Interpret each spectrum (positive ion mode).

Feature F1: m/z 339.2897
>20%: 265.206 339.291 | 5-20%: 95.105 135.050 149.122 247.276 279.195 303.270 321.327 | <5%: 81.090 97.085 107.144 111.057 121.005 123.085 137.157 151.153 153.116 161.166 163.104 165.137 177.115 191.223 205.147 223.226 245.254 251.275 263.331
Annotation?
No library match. No formula scored well. Precursor loses 2 H2O to 303.270. tR 14.4 min.

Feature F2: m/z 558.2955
>20%: 104.107 [C5H14NO+] 499.222 [C23H41KO7P+ (loss of C3H9N)] | 5-20%: 558.294 [C26H50KNO7P+ (precursor)] | <5%: 502.260
What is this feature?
Likely the lipid LPC 18:2 (C26H50NO7P, [M+K]+). This ion alone may not settle the call. tR 14.8 min.

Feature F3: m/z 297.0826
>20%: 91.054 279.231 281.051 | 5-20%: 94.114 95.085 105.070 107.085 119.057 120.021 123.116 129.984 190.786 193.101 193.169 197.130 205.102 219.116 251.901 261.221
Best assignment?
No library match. No formula scored well. By mass alone: 107.085 C8H11+, 95.085 C7H11+, 91.054 C7H7+. Possible markers: 91.054 (benzyl or tropylium). tR 14.9 min.

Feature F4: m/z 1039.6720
>20%: 104.107 [C5H14NO+] 184.073 [C5H15NO4P+] 520.339 | 5-20%: 502.329 [C26H49NO6P+] | <5%: 258.110
Best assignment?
Tentative composition C52H101N2O14P2+. Likely class: Glycerophospholipids. tR 15.0 min.

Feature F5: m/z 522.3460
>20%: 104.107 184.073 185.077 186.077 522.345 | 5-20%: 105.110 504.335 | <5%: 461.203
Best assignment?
Tentative composition C26H51NO7P+. What was isolated is the M+2 isotope of that ion. tR 15.1 min.

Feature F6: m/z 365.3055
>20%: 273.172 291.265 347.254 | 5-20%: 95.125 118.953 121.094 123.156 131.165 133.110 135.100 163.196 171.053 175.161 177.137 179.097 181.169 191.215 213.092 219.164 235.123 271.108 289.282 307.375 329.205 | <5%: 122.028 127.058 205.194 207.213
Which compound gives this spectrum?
Ion formula C23H41O3+; adduct and structure open. A better scan would help confirm this. Some main peaks are unassigned, so the spectrum may be mixed. tR 15.2 min.

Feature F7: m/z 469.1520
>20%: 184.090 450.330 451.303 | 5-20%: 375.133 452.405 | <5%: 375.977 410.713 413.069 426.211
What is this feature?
Tentative composition C21H26N4NaO5S+. This ion alone may not settle the call. tR 15.2 min.

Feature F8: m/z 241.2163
>20%: 95.086 [C7H11+] 97.101 [C7H13+] 109.101 [C8H13+] 111.117 [C8H15+] 121.101 [C9H13+] 135.117 149.132 191.179 [C14H23+ (loss of CH6O2)] 209.189 [C14H25O+ (loss of CH4O)] | 5-20%: 93.070 [C7H9+] 97.065 [C6H9O+] 98.975 107.085 [C8H11+] 111.081 [C7H11O+] 123.117 [C9H15+] 125.096 [C8H13O+] 125.133 [C9H17+] 139.112 [C9H15O+] 143.085 147.020 153.127 [C10H17O+ (loss of C5H12O)] 163.148 [C12H19+ (loss of C3H10O2)] 177.008 223.051 223.206 [C15H27O+ (loss of H2O)] | <5%: 115.075 [C6H11O2+] 137.132 [C10H17+] 167.143
What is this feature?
Likely formula C15H28O2 ([M+H]+, ion C15H29O2+). tR 15.2 min.

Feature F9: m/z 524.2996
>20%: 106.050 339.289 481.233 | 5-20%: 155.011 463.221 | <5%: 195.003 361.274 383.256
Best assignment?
Ion formula C24H47NO9P+; adduct and structure open. Some main peaks are unassigned, so the spectrum may be mixed. tR 15.4 min.

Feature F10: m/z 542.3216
>20%: 104.107 [C5H14NO+] 483.248 [C23H41NaO7P+ (loss of C3H9N)] | 5-20%: 146.982 [C2H5NaO4P+] 542.321 [C26H50NNaO7P+ (precursor)] | <5%: 337.274 [C21H37O3+]
What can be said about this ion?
Likely formula C26H50NO7P ([M+Na]+, ion C26H50NNaO7P+). tR 15.8 min.

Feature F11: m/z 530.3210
>20%: 471.247 [C22H41NaO7P+ (loss of C3H9N)] 512.299 | 5-20%: 389.320
What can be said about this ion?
Likely formula C25H50NO7P ([M+Na]+, ion C25H50NNaO7P+). Likely class: Glycerophospholipids. A better scan would help confirm this. tR 15.8 min.

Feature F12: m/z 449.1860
>20%: 117.010 147.020 [C5H8O3P+] 165.031 [C5H10O4P+] 243.018 [C6H13O6P2+] | 5-20%: 97.005 [CH6O3P+] 149.036 [C5H10O3P+] 159.020 [C6H8O3P+] 179.047 [C6H12O4P+] 197.057 211.052 [C10H12O3P+] 213.007 [C5H11O5P2+] 215.083 [C10H16O3P+] 353.188 [C19H30O4P+ (loss of CH5O3P)] 361.096 [C15H23O6P2+ (loss of C5H12O)] 417.159 [C19H31O6P2+ (loss of CH4O)] | <5%: 210.992 [C5H9O5P2+] 323.177 [C18H28O3P+] 331.086 371.198 387.148 [C18H29O5P2+ (loss of C2H6O2)]
Best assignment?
Tentative composition C20H35O7P2+. tR 15.9 min.

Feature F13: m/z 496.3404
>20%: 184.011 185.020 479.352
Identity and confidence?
Ion formula C24H51NO7P+; adduct and structure open. This ion alone may not settle the call. tR 16.0 min.

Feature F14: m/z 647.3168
>20%: 467.292 [C26H44O5P+] | 5-20%: 283.053 405.281 629.412
Identity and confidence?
Likely the lipid LPI 20:2 (C29H53O12P, [M+Na]+). A better scan would help confirm this. tR 16.0 min.

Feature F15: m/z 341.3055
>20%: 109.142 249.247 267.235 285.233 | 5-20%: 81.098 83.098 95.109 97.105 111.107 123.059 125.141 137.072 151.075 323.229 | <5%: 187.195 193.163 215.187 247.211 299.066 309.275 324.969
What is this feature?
Ion formula C21H41O3+; adduct and structure open. A better scan would help confirm this. tR 16.1 min.

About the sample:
Source: Homo sapiens
MS platform: LTQ Orbitrap Velos
Study design: Human Calu-3 lung cells were infected with pandemic H1N1 influenza virus (Cal04) or mock-infected, and lipids were profiled over a time course. Five biological replicates per condition and time point were collected.
Time: 36 h
Treatment: mock infection
Method: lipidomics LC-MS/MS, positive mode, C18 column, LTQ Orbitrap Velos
Strain: Calu-3
Extract: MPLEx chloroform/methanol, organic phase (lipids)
Material: cultured lung cells, lipid extract
Title: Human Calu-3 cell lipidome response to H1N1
Tags: omics, lipidomics, H7N9
Accession: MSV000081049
